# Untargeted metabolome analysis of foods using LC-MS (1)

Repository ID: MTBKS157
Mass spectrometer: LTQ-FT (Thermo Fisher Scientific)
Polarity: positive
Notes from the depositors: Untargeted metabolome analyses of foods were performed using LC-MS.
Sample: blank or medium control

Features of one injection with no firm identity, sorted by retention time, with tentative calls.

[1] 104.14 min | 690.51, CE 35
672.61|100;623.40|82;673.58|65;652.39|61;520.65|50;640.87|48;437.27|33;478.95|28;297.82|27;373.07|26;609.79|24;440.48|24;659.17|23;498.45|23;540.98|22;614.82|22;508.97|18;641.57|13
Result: Reads as inorganic or metal-containing ion. Confidence 0.65. The spectrum may be mixed.

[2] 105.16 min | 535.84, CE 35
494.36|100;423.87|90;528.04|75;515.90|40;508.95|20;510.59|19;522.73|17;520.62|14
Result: Reads as inorganic or metal-containing ion. Confidence 0.65.

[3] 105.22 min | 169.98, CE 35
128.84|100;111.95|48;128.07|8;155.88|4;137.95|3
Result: Reads as inorganic or metal-containing ion. Confidence 0.65. The spectrum may be mixed.

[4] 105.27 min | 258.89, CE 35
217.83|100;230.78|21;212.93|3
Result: Reads as inorganic or metal-containing ion. Confidence 0.65.

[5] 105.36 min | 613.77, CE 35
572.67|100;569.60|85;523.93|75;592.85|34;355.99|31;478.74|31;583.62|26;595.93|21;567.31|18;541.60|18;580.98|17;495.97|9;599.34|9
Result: Reads as inorganic or metal-containing ion. Confidence 0.65.

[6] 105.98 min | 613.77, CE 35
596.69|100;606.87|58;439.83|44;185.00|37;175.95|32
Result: Reads as inorganic or metal-containing ion. Confidence 0.65. The spectrum may be mixed.
